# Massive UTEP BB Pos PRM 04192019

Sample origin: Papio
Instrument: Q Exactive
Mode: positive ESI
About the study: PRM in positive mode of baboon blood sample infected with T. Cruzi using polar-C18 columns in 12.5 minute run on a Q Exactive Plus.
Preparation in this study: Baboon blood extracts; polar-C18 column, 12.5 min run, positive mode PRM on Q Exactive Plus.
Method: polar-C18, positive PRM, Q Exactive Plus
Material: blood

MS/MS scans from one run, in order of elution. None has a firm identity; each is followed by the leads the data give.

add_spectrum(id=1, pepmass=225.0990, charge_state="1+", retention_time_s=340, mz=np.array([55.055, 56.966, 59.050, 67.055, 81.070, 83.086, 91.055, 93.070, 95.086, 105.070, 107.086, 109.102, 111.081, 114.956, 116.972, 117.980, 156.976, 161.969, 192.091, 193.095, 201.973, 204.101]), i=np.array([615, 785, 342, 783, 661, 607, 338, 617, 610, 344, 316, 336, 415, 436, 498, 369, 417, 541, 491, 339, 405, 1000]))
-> Fragments with one fitting formula: 109.102 C8H13+, 107.086 C8H11+, 105.070 C8H9+, 95.086 C7H11+, 93.070 C7H9+, 91.055 C7H7+, 83.086 C6H11+, 81.070 C6H9+, 67.055 C5H7+, 59.050 C3H7O+, 55.055 C4H7+. Commonly read as 91.055 (benzyl or tropylium), though other structures fit.

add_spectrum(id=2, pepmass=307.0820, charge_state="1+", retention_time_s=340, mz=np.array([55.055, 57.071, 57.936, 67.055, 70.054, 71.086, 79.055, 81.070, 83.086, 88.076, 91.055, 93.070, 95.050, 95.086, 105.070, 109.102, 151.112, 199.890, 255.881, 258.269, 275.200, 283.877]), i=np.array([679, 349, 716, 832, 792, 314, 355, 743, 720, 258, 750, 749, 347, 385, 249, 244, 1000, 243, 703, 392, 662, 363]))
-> Best ion formula, uncertain: C15H15O7+. The call may need more than this one scan.

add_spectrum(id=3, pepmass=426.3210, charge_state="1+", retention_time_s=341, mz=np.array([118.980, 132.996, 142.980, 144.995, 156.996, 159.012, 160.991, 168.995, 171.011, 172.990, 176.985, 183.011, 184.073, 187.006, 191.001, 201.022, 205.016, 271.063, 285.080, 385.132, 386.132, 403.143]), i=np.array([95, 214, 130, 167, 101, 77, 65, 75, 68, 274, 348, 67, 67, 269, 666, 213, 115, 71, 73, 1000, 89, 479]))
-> Ion formula C24H44NO5+; adduct and structure open. This scan alone may not settle the call. Much of the strong signal is not assigned to this ion.

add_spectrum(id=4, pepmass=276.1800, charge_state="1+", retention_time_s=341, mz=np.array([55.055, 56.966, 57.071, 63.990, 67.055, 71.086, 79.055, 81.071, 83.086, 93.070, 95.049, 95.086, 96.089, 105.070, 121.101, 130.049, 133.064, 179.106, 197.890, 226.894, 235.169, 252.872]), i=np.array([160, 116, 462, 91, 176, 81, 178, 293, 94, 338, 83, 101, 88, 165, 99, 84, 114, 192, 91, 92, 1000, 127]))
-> Best ion formula, uncertain: C13H26NO5+. This scan alone may not settle the call. Confidence 0.76.
Fragment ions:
  55.055 C4H7+
  57.071 C4H9+
  67.055 C5H7+
  71.086 C5H11+
  79.055 C6H7+
  81.071 C6H9+
  83.086 C6H11+
  93.070 C7H9+
  95.049 C6H7O+
  95.086 C7H11+
  105.070 C8H9+
  121.101 C9H13+
  130.049 C5H8NO3+
  133.064 C9H9O+
  179.106 C11H15O2+

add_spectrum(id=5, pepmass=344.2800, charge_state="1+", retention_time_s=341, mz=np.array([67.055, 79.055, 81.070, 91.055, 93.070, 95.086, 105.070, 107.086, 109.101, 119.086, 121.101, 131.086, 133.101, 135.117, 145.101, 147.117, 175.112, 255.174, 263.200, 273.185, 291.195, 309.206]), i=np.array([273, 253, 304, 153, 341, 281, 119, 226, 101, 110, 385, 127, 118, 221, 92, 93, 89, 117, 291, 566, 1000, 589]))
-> Ion formula C19H38NO4+; adduct and structure open. This scan alone may not settle the call. Confidence 0.96.
Fragment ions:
  67.055 C5H7+
  79.055 C6H7+
  81.070 C6H9+
  91.055 C7H7+
  93.070 C7H9+
  95.086 C7H11+
  105.070 C8H9+
  107.086 C8H11+
  109.101 C8H13+
  119.086 C9H11+
  121.101 C9H13+
  131.086 C10H11+
  133.101 C10H13+
  135.117 C10H15+
  145.101 C11H13+
  147.117 C11H15+
  175.112 C12H15O+
  263.200 C17H27O2+

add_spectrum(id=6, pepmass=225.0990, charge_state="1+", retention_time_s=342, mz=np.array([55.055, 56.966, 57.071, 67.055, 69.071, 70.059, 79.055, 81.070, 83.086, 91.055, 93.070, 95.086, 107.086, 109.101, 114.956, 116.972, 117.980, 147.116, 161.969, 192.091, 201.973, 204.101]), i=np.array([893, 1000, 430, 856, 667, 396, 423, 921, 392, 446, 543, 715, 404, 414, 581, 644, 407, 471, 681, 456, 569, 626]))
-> Fragments with one fitting formula: 109.101 C8H13+, 107.086 C8H11+, 95.086 C7H11+, 93.070 C7H9+, 91.055 C7H7+, 83.086 C6H11+, 81.070 C6H9+, 79.055 C6H7+, 69.071 C5H9+, 67.055 C5H7+, 57.071 C4H9+, 55.055 C4H7+. Commonly read as 91.055 (benzyl or tropylium), though other structures fit.

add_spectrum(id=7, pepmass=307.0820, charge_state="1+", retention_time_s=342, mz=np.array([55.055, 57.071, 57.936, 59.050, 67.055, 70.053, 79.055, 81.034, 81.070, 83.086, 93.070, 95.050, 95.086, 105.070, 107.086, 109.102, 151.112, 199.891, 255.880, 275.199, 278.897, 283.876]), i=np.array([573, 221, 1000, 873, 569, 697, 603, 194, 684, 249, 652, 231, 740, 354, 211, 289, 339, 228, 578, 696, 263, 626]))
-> Best ion formula, uncertain: C15H15O7+. The call may need more than this one scan. Confidence 0.58.
Fragment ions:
  55.055 C4H7+
  57.071 C4H9+
  59.050 C3H7O+
  67.055 C5H7+
  79.055 C6H7+
  81.034 C5H5O+
  81.070 C6H9+
  93.070 C7H9+
  95.050 C6H7O+
  95.086 C7H11+
  105.070 C8H9+
  107.086 C8H11+

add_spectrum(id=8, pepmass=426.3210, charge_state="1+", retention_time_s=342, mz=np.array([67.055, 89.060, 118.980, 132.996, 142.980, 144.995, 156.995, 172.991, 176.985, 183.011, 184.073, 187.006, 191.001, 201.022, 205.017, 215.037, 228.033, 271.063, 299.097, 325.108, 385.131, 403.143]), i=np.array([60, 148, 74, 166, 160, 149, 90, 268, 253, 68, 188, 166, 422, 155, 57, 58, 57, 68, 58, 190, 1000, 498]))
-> Ion formula C24H44NO5+; adduct and structure open. This scan alone may not settle the call. Much of the strong signal is not assigned to this ion.

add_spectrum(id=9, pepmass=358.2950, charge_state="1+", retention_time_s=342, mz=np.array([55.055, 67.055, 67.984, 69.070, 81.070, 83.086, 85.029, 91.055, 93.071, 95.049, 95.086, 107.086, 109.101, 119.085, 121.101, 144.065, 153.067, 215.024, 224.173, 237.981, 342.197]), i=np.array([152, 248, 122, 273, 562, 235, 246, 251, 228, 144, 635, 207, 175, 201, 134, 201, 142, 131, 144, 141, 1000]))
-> Best ion formula, uncertain: C20H40NO4+. This scan alone may not settle the call. Confidence 0.87.
Fragment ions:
  55.055 C4H7+
  67.055 C5H7+
  69.070 C5H9+
  81.070 C6H9+
  83.086 C6H11+
  85.029 C4H5O2+
  91.055 C7H7+
  93.071 C7H9+
  95.049 C6H7O+
  95.086 C7H11+
  107.086 C8H11+
  109.101 C8H13+
  119.085 C9H11+
  121.101 C9H13+
  144.065 C6H10NO3+

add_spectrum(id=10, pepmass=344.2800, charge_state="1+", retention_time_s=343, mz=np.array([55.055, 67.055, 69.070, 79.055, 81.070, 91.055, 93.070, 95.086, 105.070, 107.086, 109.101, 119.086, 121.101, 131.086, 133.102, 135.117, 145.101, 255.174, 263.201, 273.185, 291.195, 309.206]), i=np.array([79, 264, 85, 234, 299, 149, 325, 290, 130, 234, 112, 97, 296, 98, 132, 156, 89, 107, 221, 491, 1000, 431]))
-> Ion formula C19H38NO4+; adduct and structure open. This scan alone may not settle the call. Confidence 0.93.
Fragment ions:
  55.055 C4H7+
  67.055 C5H7+
  69.070 C5H9+
  79.055 C6H7+
  81.070 C6H9+
  91.055 C7H7+
  93.070 C7H9+
  95.086 C7H11+
  105.070 C8H9+
  107.086 C8H11+
  109.101 C8H13+
  119.086 C9H11+
  121.101 C9H13+
  131.086 C10H11+
  133.102 C10H13+
  135.117 C10H15+
  145.101 C11H13+
  263.201 C17H27O2+

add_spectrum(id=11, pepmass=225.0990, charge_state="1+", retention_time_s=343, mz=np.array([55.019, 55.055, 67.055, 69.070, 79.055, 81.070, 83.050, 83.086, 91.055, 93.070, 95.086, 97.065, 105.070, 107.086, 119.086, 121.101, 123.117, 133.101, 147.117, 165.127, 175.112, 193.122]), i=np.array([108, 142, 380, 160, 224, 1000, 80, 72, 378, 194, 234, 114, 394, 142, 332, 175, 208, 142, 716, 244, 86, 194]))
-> Fragments with one fitting formula: 121.101 C9H13+, 119.086 C9H11+, 107.086 C8H11+, 105.070 C8H9+, 95.086 C7H11+, 93.070 C7H9+, 91.055 C7H7+, 83.086 C6H11+, 81.070 C6H9+, 79.055 C6H7+, 69.070 C5H9+, 67.055 C5H7+, 55.055 C4H7+, 55.019 C3H3O+. Commonly read as 91.055 (benzyl or tropylium), though other structures fit.

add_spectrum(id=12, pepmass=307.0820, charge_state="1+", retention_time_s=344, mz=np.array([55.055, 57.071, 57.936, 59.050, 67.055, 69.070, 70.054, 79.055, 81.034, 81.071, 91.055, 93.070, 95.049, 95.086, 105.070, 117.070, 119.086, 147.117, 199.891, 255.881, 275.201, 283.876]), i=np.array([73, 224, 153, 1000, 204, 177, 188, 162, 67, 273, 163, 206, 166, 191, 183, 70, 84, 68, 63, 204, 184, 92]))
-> Best ion formula, uncertain: C15H15O7+. The call may need more than this one scan. Confidence 0.57.
Fragment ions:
  55.055 C4H7+
  57.071 C4H9+
  59.050 C3H7O+
  67.055 C5H7+
  69.070 C5H9+
  79.055 C6H7+
  81.034 C5H5O+
  81.071 C6H9+
  91.055 C7H7+
  93.070 C7H9+
  95.049 C6H7O+
  95.086 C7H11+
  105.070 C8H9+
  117.070 C9H9+
  119.086 C9H11+

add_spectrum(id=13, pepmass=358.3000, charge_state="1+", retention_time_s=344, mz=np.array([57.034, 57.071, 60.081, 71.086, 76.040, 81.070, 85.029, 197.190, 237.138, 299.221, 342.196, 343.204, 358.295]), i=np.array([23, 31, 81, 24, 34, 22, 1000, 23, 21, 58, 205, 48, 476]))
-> Fragments with one fitting formula: 85.029 C4H5O2+, 60.081 C3H10N+. Commonly read as 85.029 (the acylcarnitine marker), though other structures fit.

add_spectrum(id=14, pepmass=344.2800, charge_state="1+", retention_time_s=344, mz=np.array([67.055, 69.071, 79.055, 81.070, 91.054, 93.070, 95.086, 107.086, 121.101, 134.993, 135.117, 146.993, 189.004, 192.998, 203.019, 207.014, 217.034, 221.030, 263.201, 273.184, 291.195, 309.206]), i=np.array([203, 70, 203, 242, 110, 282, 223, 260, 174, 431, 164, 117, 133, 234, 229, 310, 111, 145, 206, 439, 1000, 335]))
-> Best ion formula, uncertain: C19H38NO4+. Much of the strong signal is not assigned to this ion.

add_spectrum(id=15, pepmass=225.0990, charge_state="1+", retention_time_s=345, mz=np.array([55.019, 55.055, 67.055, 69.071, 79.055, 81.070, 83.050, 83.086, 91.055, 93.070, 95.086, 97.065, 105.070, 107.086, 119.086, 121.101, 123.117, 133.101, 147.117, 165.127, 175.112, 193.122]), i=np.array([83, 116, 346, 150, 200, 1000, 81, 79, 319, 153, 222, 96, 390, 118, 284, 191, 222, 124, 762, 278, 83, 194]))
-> Fragments with one fitting formula: 121.101 C9H13+, 119.086 C9H11+, 107.086 C8H11+, 105.070 C8H9+, 95.086 C7H11+, 93.070 C7H9+, 91.055 C7H7+, 83.086 C6H11+, 81.070 C6H9+, 79.055 C6H7+, 69.071 C5H9+, 67.055 C5H7+, 55.055 C4H7+, 55.019 C3H3O+. Commonly read as 91.055 (benzyl or tropylium), though other structures fit.

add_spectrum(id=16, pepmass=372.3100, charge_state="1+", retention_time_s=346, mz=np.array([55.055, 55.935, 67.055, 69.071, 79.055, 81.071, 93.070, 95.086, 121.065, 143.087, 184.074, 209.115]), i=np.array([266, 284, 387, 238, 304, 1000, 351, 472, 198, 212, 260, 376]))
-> Best ion formula, uncertain: C21H42NO4+. Confidence 0.64.
Fragment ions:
  55.055 C4H7+
  67.055 C5H7+
  69.071 C5H9+
  79.055 C6H7+
  81.071 C6H9+
  93.070 C7H9+
  95.086 C7H11+
  121.065 C8H9O+
  143.087 C11H11+

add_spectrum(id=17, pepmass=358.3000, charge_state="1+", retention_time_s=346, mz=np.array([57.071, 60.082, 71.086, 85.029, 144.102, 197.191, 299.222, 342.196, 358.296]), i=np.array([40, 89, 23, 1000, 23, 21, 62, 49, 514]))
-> Fragments with one fitting formula: 85.029 C4H5O2+, 60.082 C3H10N+. Commonly read as 85.029 (the acylcarnitine marker), though other structures fit.

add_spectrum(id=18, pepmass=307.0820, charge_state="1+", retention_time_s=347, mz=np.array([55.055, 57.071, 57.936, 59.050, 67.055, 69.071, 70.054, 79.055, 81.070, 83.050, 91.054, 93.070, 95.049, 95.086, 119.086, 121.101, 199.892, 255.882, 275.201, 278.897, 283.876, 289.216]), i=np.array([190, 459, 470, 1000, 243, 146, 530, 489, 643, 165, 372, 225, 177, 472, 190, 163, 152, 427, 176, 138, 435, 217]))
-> Best ion formula, uncertain: C16H11N4O3+. The call may need more than this one scan.

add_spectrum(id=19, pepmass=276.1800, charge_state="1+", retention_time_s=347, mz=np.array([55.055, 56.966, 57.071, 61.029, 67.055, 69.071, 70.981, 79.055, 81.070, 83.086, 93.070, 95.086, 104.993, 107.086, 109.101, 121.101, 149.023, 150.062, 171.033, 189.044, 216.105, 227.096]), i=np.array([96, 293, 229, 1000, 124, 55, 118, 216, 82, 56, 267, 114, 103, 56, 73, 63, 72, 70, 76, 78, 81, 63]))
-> Best ion formula, uncertain: C13H26NO5+. This scan alone may not settle the call. Confidence 0.78.
Fragment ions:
  55.055 C4H7+
  57.071 C4H9+
  61.029 C2H5O2+
  67.055 C5H7+
  69.071 C5H9+
  79.055 C6H7+
  81.070 C6H9+
  83.086 C6H11+
  93.070 C7H9+
  95.086 C7H11+
  107.086 C8H11+
  109.101 C8H13+
  121.101 C9H13+

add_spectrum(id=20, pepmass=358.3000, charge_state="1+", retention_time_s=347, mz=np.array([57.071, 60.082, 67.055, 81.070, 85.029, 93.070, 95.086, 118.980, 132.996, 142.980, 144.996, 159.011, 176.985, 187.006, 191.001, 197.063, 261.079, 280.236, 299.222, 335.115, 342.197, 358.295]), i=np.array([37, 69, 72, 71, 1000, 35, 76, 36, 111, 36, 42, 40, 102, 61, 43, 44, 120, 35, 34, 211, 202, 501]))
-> Fragments with one fitting formula: 95.086 C7H11+, 85.029 C4H5O2+, 81.070 C6H9+, 67.055 C5H7+, 60.082 C3H10N+. Commonly read as 85.029 (the acylcarnitine marker), though other structures fit.

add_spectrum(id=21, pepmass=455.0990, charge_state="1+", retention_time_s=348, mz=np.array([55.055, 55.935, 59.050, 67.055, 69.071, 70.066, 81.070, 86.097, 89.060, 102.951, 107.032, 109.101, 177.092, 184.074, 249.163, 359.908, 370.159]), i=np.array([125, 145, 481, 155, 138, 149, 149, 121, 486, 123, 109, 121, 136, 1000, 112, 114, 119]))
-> Fragments with one fitting formula: 89.060 C4H9O2+, 86.097 C5H12N+, 81.070 C6H9+, 70.066 C4H8N+, 69.071 C5H9+, 67.055 C5H7+, 59.050 C3H7O+, 55.055 C4H7+. Commonly read as 89.060 (polyethylene glycol unit), though other structures fit.

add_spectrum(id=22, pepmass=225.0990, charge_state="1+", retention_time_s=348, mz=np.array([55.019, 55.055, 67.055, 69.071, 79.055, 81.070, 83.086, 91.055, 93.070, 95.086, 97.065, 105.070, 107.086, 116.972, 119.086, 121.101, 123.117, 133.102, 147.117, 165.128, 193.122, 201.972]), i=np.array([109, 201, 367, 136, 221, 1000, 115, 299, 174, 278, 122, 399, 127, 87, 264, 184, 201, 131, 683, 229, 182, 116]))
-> Fragments with one fitting formula: 133.102 C10H13+, 121.101 C9H13+, 119.086 C9H11+, 107.086 C8H11+, 105.070 C8H9+, 95.086 C7H11+, 93.070 C7H9+, 91.055 C7H7+, 83.086 C6H11+, 81.070 C6H9+, 79.055 C6H7+, 69.071 C5H9+, 67.055 C5H7+, 55.055 C4H7+, 55.019 C3H3O+. Commonly read as 91.055 (benzyl or tropylium), though other structures fit.
